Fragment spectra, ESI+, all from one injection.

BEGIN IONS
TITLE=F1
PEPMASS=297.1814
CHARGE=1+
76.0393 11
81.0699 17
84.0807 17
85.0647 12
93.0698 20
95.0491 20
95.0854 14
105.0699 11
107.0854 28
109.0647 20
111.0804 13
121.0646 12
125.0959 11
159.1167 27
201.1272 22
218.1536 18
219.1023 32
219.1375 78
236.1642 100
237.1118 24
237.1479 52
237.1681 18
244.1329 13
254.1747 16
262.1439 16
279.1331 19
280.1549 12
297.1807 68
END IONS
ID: Neutral losses: NH3 to 280.1549, H2O + NH3 to 262.1439, HNCO to 254.1747. Formula candidates: C15H25N2O4+, score 0.61. The first would be C15H24N2O4 as [M+H]+. If C15H25N2O4+: peaks explained: 280.1549 C15H22NO4+, 262.1439 C15H20NO3+, 254.1747 C14H24NO3+, 244.1329 C15H18NO2+, 237.1479 C14H21O3+, 237.1118 C13H17O4+, 236.1642 C14H22NO2+, 219.1375 C14H19O2+, 219.1023 C13H15O3+, 218.1536 C14H20NO+, 201.1272 C14H17O+, 159.1167 C12H15+, 125.0959 C8H13O+, 121.0646 C8H9O+, 111.0804 C7H11O+, 109.0647 C7H9O+, 107.0854 C8H11+, 105.0699 C8H9+, 95.0854 C7H11+, 95.0491 C6H7O+, 93.0698 C7H9+, 85.0647 C5H9O+, 84.0807 C5H10N+, 81.0699 C6H9+, 76.0393 C2H6NO2+. Observed at 3.0 min.

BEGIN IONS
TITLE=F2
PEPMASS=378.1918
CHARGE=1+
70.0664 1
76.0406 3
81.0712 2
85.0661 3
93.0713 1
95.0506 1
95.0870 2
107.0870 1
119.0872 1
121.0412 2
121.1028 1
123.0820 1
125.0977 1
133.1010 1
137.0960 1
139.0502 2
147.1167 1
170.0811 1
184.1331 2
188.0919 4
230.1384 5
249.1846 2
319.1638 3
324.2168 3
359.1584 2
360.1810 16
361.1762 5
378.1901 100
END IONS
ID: Neutral losses: H2O to 360.1810. Formula candidates: C20H28NO6+, score 0.54. The first would be C20H27NO6 as [M+H]+. If C20H28NO6+: assigned ions: 360.1810 C20H26NO5+, 249.1846 C16H25O2+, 230.1384 C11H20NO4+, 188.0919 C8H14NO4+, 184.1331 C10H18NO2+, 170.0811 C8H12NO3+, 147.1167 C11H15+, 137.0960 C9H13O+, 133.1010 C10H13+. Observed at 2.9 min.

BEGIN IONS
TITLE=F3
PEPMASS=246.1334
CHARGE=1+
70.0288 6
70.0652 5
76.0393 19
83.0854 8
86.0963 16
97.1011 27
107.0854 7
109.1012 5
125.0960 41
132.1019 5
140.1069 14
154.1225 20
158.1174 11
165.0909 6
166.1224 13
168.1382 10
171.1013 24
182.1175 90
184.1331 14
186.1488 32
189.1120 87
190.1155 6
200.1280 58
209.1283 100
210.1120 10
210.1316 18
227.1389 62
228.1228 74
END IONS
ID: C11H20NO5+; most likely C11H19NO5 as [M+H]+. No structure assigned. (p = 0.98). Observed at 2.9 min.
Ranked candidates for C11H19NO5 [M+H]+: 9-(carboxymethylamino)-9-oxononanoic acid, O=C(O)CCCCCCCC(=O)NCC(=O)O (in silico): 22%; something else: 78%
Peak formulas, by exact mass: 70.0288 C3H4NO+; 70.0652 C4H8N+; 76.0393 C2H6NO2+; 83.0854 C6H11+; 86.0963 C5H12N+; 97.1011 C7H13+; 107.0854 C8H11+; 109.1012 C8H13+; 125.0960 C8H13O+; 132.1019 C6H14NO2+; 140.1069 C8H14NO+; 154.1225 C9H16NO+ (loss of C2H4O4); 158.1174 C8H16NO2+ (loss of C3H4O3); 165.0909 C10H13O2+ (loss of CH7NO3); 166.1224 C10H16NO+ (loss of CH4O4); 168.1382 C10H18NO+ (loss of CH2O4); 171.1013 C9H15O3+ (loss of C2H5NO2); 182.1175 C10H16NO2+ (loss of CH2O2 + H2O); 184.1331 C10H18NO2+ (loss of CH2O3); 189.1120 C9H17O4+ (loss of C2H3NO); 200.1280 C10H18NO3+ (loss of CH2O2); 210.1120 C11H16NO3+ (loss of 2 H2O); 228.1228 C11H18NO4+ (loss of H2O)

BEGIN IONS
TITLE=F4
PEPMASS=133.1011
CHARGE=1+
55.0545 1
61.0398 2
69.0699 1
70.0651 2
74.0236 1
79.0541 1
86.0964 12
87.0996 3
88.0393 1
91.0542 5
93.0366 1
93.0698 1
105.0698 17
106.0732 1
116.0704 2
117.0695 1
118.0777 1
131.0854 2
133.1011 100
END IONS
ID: Neutral losses: C2H4 to 105.0698, C3H6 to 91.0542. Low-mass fragments fit 131.0854 C10H11+, 105.0698 C8H9+, 93.0698 C7H9+, 91.0542 C7H7+. Often a marker: 91.0542 (benzyl or tropylium); isomers are possible. Observed at 3.0 min.

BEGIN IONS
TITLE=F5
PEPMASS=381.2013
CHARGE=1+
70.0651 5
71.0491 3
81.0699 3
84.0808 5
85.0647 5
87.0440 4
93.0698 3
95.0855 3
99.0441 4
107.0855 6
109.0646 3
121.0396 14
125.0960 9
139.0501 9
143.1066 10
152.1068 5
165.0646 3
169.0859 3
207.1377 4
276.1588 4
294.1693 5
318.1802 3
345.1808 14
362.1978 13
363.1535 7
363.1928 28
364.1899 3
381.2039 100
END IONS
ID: C19H29N2O6+; most likely C19H28N2O6 as [M+H]+. No structure assigned. (p = 0.73). Observed at 3.0 min.
Peak formulas, by exact mass: 70.0651 C4H8N+; 71.0491 C4H7O+; 81.0699 C6H9+; 84.0808 C5H10N+; 85.0647 C5H9O+; 87.0440 C4H7O2+; 93.0698 C7H9+; 95.0855 C7H11+; 99.0441 C5H7O2+; 107.0855 C8H11+; 109.0646 C7H9O+; 121.0396 C6H5N2O+; 125.0960 C8H13O+; 139.0501 C6H7N2O2+; 143.1066 C8H15O2+; 152.1068 C9H14NO+; 169.0859 C9H13O3+; 207.1377 C13H19O2+; 276.1588 C16H22NO3+; 294.1693 C16H24NO4+ (loss of C3H5NO2); 345.1808 C19H25N2O4+ (loss of 2 H2O); 381.2039 C19H29N2O6+ precursor

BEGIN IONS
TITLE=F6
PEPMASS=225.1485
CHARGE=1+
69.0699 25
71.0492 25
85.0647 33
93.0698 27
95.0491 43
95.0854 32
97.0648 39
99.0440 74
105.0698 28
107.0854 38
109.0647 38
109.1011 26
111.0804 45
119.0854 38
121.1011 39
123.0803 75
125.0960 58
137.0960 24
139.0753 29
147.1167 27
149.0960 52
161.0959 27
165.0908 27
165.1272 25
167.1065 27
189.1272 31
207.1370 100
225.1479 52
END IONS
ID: Neutral losses: H2O to 207.1370, 2 H2O to 189.1272, C2H4O2 to 165.1272. Low-mass fragments fit 165.1272 C11H17O+, 149.0960 C10H13O+, 147.1167 C11H15+, 137.0960 C9H13O+, 125.0960 C8H13O+, 123.0803 C8H11O+, 121.1011 C9H13+, 119.0854 C9H11+, 111.0804 C7H11O+, 109.1011 C8H13+, 109.0647 C7H9O+, 107.0854 C8H11+, 105.0698 C8H9+, 99.0440 C5H7O2+, 97.0648 C6H9O+, 95.0854 C7H11+, 95.0491 C6H7O+, 93.0698 C7H9+, 85.0647 C5H9O+, 71.0492 C4H7O+, 69.0699 C5H9+. Observed at 2.8 min.

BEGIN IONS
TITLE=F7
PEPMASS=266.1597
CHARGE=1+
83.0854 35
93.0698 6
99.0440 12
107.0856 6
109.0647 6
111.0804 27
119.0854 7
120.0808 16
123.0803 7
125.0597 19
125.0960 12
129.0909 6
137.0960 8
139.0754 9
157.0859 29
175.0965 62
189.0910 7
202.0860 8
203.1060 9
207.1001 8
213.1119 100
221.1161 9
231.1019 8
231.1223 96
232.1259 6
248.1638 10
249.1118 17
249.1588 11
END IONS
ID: Tentatively the lipid MG 8:1;O2 (C11H20O6, [M+NH4]+). (p = 0.74). Observed at 2.9 min.
Peak formulas, by exact mass: 83.0854 C6H11+; 93.0698 C7H9+; 99.0440 C5H7O2+; 107.0856 C8H11+; 109.0647 C7H9O+; 111.0804 C7H11O+; 119.0854 C9H11+; 123.0803 C8H11O+; 125.0597 C7H9O2+; 125.0960 C8H13O+; 129.0909 C7H13O2+; 137.0960 C9H13O+; 139.0754 C8H11O2+; 157.0859 C8H13O3+; 175.0965 C8H15O4+ (loss of C3H9NO2); 213.1119 C11H17O4+ (loss of 2 H2O + NH3); 231.1223 C11H19O5+ (loss of H2O + NH3)

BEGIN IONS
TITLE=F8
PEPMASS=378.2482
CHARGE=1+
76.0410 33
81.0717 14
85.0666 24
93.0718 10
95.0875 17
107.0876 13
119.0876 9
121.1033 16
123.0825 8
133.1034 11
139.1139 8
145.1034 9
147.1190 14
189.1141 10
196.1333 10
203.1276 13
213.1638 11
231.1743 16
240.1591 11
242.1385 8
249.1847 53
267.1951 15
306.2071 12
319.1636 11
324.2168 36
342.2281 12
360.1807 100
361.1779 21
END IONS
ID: Ion formula C18H36NO7+; adduct and structure open. This scan alone may not settle the call. Observed at 3.0 min.

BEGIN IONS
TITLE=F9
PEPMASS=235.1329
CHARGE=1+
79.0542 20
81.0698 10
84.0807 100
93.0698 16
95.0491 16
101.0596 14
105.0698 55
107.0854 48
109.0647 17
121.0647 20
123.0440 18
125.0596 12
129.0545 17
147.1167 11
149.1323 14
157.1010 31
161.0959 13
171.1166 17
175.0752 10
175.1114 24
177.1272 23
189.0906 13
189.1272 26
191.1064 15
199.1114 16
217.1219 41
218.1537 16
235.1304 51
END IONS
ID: Neutral losses: H2O to 217.1219, CH2O2 to 189.1272, C2H4O2 to 175.1114, CH2O2 + H2O to 171.1166. Low-mass fragments fit 171.1166 C13H15+, 157.1010 C12H13+, 149.1323 C11H17+, 147.1167 C11H15+, 129.0545 C6H9O3+, 125.0596 C7H9O2+, 123.0440 C7H7O2+, 121.0647 C8H9O+, 109.0647 C7H9O+, 107.0854 C8H11+, 105.0698 C8H9+, 101.0596 C5H9O2+, 95.0491 C6H7O+, 93.0698 C7H9+, 84.0807 C5H10N+, 81.0698 C6H9+, 79.0542 C6H7+. Often a marker: 84.0807 (lysine or pipecolate immonium); isomers are possible. Observed at 3.0 min.

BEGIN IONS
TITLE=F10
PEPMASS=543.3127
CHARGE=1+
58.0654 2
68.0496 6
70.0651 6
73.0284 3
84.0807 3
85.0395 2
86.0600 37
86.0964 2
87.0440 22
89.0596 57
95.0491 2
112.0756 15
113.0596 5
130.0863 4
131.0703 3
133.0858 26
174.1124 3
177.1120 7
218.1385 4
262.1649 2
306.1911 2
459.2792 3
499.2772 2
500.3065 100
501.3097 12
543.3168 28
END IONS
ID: Ion formula probably C24H43N6O8+. The call may need more than this one scan. (p = 0.54). Observed at 3.0 min.
Peak formulas, by exact mass: 68.0496 C4H6N+; 70.0651 C4H8N+; 86.0600 C4H8NO+; 87.0440 C4H7O2+; 89.0596 C4H9O2+; 112.0756 C6H10NO+; 113.0596 C6H9O2+; 130.0863 C6H12NO2+; 133.0858 C6H13O3+; 177.1120 C8H17O4+; 500.3065 C23H42N5O7+ (loss of HNCO); 543.3168 C24H43N6O8+ precursor

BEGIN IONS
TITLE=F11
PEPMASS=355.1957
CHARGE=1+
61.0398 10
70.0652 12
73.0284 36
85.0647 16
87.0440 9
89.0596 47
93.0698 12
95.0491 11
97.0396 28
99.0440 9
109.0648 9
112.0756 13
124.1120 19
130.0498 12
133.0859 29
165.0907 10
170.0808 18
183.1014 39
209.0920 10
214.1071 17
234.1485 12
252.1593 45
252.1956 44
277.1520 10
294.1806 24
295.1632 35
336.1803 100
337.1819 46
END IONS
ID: Low-mass fragments fit 170.0808 C8H12NO3+, 133.0859 C6H13O3+, 130.0498 C5H8NO3+, 124.1120 C8H14N+, 112.0756 C6H10NO+, 109.0648 C7H9O+, 99.0440 C5H7O2+, 97.0396 C4H5N2O+, 95.0491 C6H7O+, 93.0698 C7H9+, 89.0596 C4H9O2+, 87.0440 C4H7O2+, 85.0647 C5H9O+, 73.0284 C3H5O2+, 70.0652 C4H8N+. Often a marker: 133.0859 (polyethylene glycol unit), 89.0596 (polyethylene glycol unit); isomers are possible. Observed at 2.9 min.

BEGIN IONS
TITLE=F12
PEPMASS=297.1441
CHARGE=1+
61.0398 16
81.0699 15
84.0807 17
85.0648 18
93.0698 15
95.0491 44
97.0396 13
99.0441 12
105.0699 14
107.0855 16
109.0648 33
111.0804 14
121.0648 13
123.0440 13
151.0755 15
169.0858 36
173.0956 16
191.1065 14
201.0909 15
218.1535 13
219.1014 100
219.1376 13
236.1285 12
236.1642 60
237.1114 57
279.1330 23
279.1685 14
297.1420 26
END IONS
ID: Ion formula probably C14H21N2O5+. (p = 0.70). Observed at 2.8 min.
Peak formulas, by exact mass: 81.0699 C6H9+; 84.0807 C5H10N+; 85.0648 C5H9O+; 93.0698 C7H9+; 95.0491 C6H7O+; 97.0396 C4H5N2O+; 99.0441 C5H7O2+; 105.0699 C8H9+; 107.0855 C8H11+; 109.0648 C7H9O+; 111.0804 C7H11O+; 121.0648 C8H9O+; 123.0440 C7H7O2+; 151.0755 C9H11O2+; 169.0858 C9H13O3+; 173.0956 C12H13O+; 191.1065 C12H15O2+; 201.0909 C13H13O2+ (loss of CH8N2O3); 219.1014 C13H15O3+ (loss of CH6N2O2); 236.1285 C13H18NO3+ (loss of CH3NO2); 237.1114 C13H17O4+ (loss of CH4N2O); 279.1330 C14H19N2O4+ (loss of H2O); 297.1420 C14H21N2O5+ precursor

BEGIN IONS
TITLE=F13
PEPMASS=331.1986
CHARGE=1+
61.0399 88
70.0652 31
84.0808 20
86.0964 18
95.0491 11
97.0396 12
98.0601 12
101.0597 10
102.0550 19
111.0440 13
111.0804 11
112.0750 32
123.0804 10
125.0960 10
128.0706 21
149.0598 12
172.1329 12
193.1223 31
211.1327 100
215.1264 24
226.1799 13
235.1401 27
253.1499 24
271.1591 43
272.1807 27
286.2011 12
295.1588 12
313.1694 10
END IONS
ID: Low-mass fragments fit 172.1329 C9H18NO2+, 128.0706 C6H10NO2+, 125.0960 C8H13O+, 123.0804 C8H11O+, 111.0804 C7H11O+, 111.0440 C6H7O2+, 102.0550 C4H8NO2+, 101.0597 C5H9O2+, 98.0601 C5H8NO+, 97.0396 C4H5N2O+, 95.0491 C6H7O+, 86.0964 C5H12N+, 84.0808 C5H10N+, 70.0652 C4H8N+. Often a marker: 86.0964 (leucine or isoleucine immonium), 84.0808 (lysine or pipecolate immonium), 70.0652 (proline immonium); isomers are possible. Observed at 2.9 min.

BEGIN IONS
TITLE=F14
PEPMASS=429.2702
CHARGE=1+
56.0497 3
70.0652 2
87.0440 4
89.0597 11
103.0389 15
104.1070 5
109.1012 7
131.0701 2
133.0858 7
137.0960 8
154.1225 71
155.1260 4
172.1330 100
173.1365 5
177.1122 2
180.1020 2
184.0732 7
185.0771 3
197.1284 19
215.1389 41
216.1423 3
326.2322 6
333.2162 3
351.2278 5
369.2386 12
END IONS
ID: Ion formula probably C20H37N4O6+. (p = 0.63). Observed at 2.8 min.
Ranked candidates for C10H18N2O3 [2M+H]+: 2-[1-[(carbamoylamino)methyl]cyclohexyl]acetic acid, NC(=O)NCC1(CC(=O)O)CCCCC1: 12%; something else: 88%
Peak formulas, by exact mass: 87.0440 C4H7O2+; 89.0597 C4H9O2+; 103.0389 C4H7O3+; 104.1070 C5H14NO+; 109.1012 C8H13+; 133.0858 C6H13O3+; 137.0960 C9H13O+; 154.1225 C9H16NO+; 172.1330 C9H18NO2+; 197.1284 C10H17N2O2+; 215.1389 C10H19N2O3+; 326.2322 C18H32NO4+; 351.2278 C19H31N2O4+ (loss of CH6N2O2); 369.2386 C19H33N2O5+ (loss of CH4N2O)

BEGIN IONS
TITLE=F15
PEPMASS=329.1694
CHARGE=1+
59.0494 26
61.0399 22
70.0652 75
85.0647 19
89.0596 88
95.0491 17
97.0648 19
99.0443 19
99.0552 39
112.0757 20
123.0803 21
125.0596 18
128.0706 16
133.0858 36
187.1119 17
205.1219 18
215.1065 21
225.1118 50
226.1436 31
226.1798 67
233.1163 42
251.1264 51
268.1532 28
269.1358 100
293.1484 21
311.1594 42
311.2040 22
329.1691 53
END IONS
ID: Ion formula probably C15H25N2O6+. This scan alone may not settle the call. (p = 0.69). Observed at 2.9 min.
Peak formulas, by exact mass: 59.0494 C3H7O+; 70.0652 C4H8N+; 85.0647 C5H9O+; 89.0596 C4H9O2+; 95.0491 C6H7O+; 97.0648 C6H9O+; 99.0443 C5H7O2+; 99.0552 C4H7N2O+; 112.0757 C6H10NO+; 123.0803 C8H11O+; 125.0596 C7H9O2+; 128.0706 C6H10NO2+; 133.0858 C6H13O3+; 187.1119 C13H15O+; 205.1219 C13H17O2+; 215.1065 C14H15O2+; 225.1118 C12H17O4+; 226.1436 C12H20NO3+; 226.1798 C13H24NO2+; 233.1163 C14H17O3+ (loss of CH8N2O3); 268.1532 C14H22NO4+ (loss of CH3NO2); 293.1484 C15H21N2O4+ (loss of 2 H2O); 311.1594 C15H23N2O5+ (loss of H2O); 329.1691 C15H25N2O6+ precursor

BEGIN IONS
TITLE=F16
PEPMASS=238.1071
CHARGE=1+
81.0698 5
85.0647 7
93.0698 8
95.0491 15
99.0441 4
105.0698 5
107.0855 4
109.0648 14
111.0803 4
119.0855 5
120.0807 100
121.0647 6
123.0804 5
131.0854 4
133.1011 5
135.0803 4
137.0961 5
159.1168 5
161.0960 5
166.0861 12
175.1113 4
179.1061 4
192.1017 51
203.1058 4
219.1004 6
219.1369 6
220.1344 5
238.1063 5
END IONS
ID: Likely N-lactoyl-phenylalanine, CC(O)C(=O)NC(Cc1ccccc1)C(=O)O (C12H15NO4, [M+H]+). Class: Carboxylic acids and derivatives. (p = 0.76). Observed at 3.0 min.
Ranked candidates for C12H15NO4 [M+H]+: N-lactoyl-phenylalanine, CC(O)C(=O)NC(Cc1ccccc1)C(=O)O: 76%; something else: 24%
Peak formulas, by exact mass: 81.0698 C6H9+; 85.0647 C5H9O+; 93.0698 C7H9+; 95.0491 C6H7O+; 105.0698 C8H9+; 107.0855 C8H11+; 109.0648 C7H9O+; 111.0803 C7H11O+; 119.0855 C9H11+; 120.0807 C8H10N+ phenylalanine immonium; 121.0647 C8H9O+; 123.0804 C8H11O+; 131.0854 C10H11+; 133.1011 C10H13+; 137.0961 C9H13O+; 161.0960 C11H13O+ (loss of CH3NO3); 166.0861 C9H12NO2+ (loss of C3H4O2); 192.1017 C11H14NO2+ (loss of CH2O2); 238.1063 C12H16NO4+ precursor

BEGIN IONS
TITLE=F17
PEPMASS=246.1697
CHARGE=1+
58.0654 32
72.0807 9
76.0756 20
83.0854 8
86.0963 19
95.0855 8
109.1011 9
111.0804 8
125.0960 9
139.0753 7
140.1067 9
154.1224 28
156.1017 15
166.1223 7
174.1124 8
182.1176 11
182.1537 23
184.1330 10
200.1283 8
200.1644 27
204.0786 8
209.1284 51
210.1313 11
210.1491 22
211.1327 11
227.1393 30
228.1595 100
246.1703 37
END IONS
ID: Ion formula probably C12H24NO4+. (p = 0.78). Observed at 3.0 min.
Peak formulas, by exact mass: 58.0654 C3H8N+; 72.0807 C4H10N+; 76.0756 C3H10NO+; 83.0854 C6H11+; 86.0963 C5H12N+; 95.0855 C7H11+; 109.1011 C8H13+; 111.0804 C7H11O+; 125.0960 C8H13O+; 140.1067 C8H14NO+; 154.1224 C9H16NO+ (loss of C3H8O3); 156.1017 C8H14NO2+ (loss of C4H10O2); 166.1223 C10H16NO+ (loss of C2H8O3); 174.1124 C8H16NO3+ (loss of C4H8O); 182.1176 C10H16NO2+ (loss of C2H8O2); 182.1537 C11H20NO+ (loss of CH2O2 + H2O); 184.1330 C10H18NO2+ (loss of C2H6O2); 200.1283 C10H18NO3+ (loss of C2H6O); 200.1644 C11H22NO2+ (loss of CH2O2); 210.1491 C12H20NO2+ (loss of 2 H2O); 228.1595 C12H22NO3+ (loss of H2O); 246.1703 C12H24NO4+ precursor

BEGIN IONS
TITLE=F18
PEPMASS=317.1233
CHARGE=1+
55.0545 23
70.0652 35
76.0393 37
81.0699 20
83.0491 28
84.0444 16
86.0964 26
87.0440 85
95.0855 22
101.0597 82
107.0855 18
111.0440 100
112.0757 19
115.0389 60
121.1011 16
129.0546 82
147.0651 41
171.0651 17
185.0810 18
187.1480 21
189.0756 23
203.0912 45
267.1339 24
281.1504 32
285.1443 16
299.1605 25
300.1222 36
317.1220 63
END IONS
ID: Neutral losses: C5H8O4 to 185.0810, C6H10O4 to 171.0651. Low-mass fragments fit 171.0651 C8H11O4+, 147.0651 C6H11O4+, 129.0546 C6H9O3+, 121.1011 C9H13+, 115.0389 C5H7O3+, 112.0757 C6H10NO+, 111.0440 C6H7O2+, 107.0855 C8H11+, 101.0597 C5H9O2+, 95.0855 C7H11+, 87.0440 C4H7O2+, 86.0964 C5H12N+, 84.0444 C4H6NO+, 83.0491 C5H7O+, 81.0699 C6H9+, 76.0393 C2H6NO2+, 70.0652 C4H8N+, 55.0545 C4H7+. Often a marker: 86.0964 (leucine or isoleucine immonium), 84.0444 (glutamate or glutamine fragment), 70.0652 (proline immonium); isomers are possible. Observed at 3.0 min.

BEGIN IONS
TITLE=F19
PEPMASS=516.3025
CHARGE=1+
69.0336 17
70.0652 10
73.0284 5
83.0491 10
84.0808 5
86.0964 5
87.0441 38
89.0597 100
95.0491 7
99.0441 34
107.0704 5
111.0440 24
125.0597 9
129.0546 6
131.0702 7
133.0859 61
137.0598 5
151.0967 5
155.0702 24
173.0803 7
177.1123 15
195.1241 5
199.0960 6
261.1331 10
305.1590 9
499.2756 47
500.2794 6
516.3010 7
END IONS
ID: Ion formula probably C22H46NO12+. (p = 0.69). Observed at 3.0 min.
Ranked candidates for C22H42O12 [M+NH4]+: OCCOCCOCCOCCOC1COC2C(OCCOCCOCCOCCO)COC12: 28%; O=C(CCCCC(=O)OCCOCCOCCOCCO)OCCOCCOCCOCCO: 6%; OCCOCCOCCOCCOCCOC1COC2C(OCCOCCOCCO)COC12 (in silico): 3%; something else: 63%
Peak formulas, by exact mass: 69.0336 C4H5O+; 73.0284 C3H5O2+; 83.0491 C5H7O+; 87.0441 C4H7O2+; 89.0597 C4H9O2+; 95.0491 C6H7O+; 99.0441 C5H7O2+; 107.0704 C4H11O3+; 111.0440 C6H7O2+; 125.0597 C7H9O2+; 129.0546 C6H9O3+; 131.0702 C6H11O3+; 133.0859 C6H13O3+; 137.0598 C8H9O2+; 151.0967 C6H15O4+; 155.0702 C8H11O3+; 173.0803 C8H13O4+; 177.1123 C8H17O4+; 199.0960 C10H15O4+; 261.1331 C12H21O6+; 499.2756 C22H43O12+ (loss of NH3); 516.3010 C22H46NO12+ precursor

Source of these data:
Source given for the study: built environment
MS platform: Q Exactive
Method: C18 positive ESI Q Exactive Plus
Surface location: door_handle_lab
Extract: 50% ethanol
Material: metal surface swab
Setting: research building
Title: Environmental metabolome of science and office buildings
